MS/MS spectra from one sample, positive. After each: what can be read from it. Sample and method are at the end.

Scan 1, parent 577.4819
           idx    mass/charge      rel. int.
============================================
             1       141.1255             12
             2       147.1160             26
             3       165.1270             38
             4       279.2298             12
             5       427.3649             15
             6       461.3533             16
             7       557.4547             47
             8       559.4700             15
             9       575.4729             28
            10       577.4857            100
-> Losses from the precursor: H2O to 559.4700. Low-mass fragments fit 165.1270 C11H17O+, 147.1160 C11H15+. No formula scored well. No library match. Eluted at 10.6 min.

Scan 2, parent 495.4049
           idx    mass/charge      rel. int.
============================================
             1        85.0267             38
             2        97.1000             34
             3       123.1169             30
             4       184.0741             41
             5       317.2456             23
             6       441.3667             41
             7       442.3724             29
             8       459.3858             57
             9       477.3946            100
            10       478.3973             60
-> No formula scored well. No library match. Eluted at 10.6 min.

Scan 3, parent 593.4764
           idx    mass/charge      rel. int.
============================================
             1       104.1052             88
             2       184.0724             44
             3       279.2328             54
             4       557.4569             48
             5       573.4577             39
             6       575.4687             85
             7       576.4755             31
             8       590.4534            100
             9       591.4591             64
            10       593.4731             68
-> No formula scored well. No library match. Eluted at 10.6 min.

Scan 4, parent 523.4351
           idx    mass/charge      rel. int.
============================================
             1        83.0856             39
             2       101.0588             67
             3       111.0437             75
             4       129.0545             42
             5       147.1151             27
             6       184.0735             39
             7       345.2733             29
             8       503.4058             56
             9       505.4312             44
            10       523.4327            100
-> Low-mass fragments fit 129.0545 C6H9O3+, 111.0437 C6H7O2+, 101.0588 C5H9O2+. No formula scored well. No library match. Eluted at 10.6 min.

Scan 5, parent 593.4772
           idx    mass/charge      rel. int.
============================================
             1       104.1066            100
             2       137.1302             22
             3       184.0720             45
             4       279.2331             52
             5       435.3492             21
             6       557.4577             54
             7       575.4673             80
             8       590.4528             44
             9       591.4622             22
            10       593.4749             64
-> Low-mass fragments fit 104.1066 C5H14NO+. Commonly read as 104.1066 (choline), though other structures fit. No formula scored well. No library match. Eluted at 10.6 min.

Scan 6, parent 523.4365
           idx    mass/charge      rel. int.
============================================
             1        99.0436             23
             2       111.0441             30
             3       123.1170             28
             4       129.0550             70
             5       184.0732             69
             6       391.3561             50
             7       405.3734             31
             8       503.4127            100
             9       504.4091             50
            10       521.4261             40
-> Low-mass fragments fit 111.0441 C6H7O2+, 99.0436 C5H7O2+. No formula scored well. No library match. Eluted at 10.6 min.

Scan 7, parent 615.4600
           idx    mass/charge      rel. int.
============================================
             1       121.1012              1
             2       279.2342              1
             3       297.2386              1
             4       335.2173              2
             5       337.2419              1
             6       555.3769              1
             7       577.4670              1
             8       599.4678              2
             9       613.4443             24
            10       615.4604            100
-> Ion formula probably C36H64NaO6+. This scan alone may not settle the call. Eluted at 10.6 min.

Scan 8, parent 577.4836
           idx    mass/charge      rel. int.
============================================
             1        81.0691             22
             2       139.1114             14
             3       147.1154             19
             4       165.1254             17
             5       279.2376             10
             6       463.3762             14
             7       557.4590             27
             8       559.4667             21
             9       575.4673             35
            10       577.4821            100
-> Ion formula probably C36H65O5+. This scan alone may not settle the call. Eluted at 10.6 min.

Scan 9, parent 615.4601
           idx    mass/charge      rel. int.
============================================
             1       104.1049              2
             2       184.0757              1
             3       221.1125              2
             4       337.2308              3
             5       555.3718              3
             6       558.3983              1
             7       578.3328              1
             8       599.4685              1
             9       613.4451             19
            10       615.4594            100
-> Ion formula probably C36H64NaO6+. This scan alone may not settle the call. Eluted at 10.7 min.

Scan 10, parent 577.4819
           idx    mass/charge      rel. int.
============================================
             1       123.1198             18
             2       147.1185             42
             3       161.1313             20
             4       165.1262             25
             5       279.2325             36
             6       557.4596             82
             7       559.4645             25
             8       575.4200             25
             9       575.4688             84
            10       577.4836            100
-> Ion formula probably C36H65O5+. This scan alone may not settle the call. Eluted at 10.7 min.

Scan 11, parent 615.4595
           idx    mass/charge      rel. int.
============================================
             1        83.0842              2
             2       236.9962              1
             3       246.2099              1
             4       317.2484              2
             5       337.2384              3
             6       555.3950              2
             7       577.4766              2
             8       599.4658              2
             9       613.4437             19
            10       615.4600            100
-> Ion formula probably C36H64NaO6+. This scan alone may not settle the call. Eluted at 10.7 min.

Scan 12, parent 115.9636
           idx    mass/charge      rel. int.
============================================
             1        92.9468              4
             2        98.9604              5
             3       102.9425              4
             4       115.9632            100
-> Likely inorganic or metal-containing ion. This scan alone may not settle the call. Eluted at 10.7 min.

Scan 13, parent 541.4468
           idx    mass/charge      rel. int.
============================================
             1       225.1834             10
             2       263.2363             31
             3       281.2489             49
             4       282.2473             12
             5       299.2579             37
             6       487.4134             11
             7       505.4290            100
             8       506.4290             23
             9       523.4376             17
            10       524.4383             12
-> Losses from the precursor: 3 H2O to 487.4134. Fragments: 487.4134 C32H55O3+, 299.2579 C18H35O3+, 263.2363 C18H31O+, 225.1834 C14H25O2+. Ion C32H61O6+, likely [M+H]+ of C32H60O6; structure open. Eluted at 10.7 min.

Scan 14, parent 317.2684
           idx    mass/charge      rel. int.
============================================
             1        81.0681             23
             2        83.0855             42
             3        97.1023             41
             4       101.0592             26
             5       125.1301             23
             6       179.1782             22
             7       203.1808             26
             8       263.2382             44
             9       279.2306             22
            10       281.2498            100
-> Ion formula probably C18H37O4+. Some main peaks are unassigned, so the spectrum may be mixed. Eluted at 10.7 min.

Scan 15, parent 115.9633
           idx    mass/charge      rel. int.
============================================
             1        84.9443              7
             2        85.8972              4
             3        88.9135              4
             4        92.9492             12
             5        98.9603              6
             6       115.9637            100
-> Likely inorganic or metal-containing ion. Eluted at 10.7 min.

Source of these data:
Organism or sample type: Homo sapiens
MS platform: maXis 4G
Preparation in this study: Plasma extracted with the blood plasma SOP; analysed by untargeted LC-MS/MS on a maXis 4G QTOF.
Material: blood plasma
Clinical group: healthy
Data set: Nobel twin study blood plasma
Tags: blood, serum, twins, NAFLD, Cirrhosis
Repository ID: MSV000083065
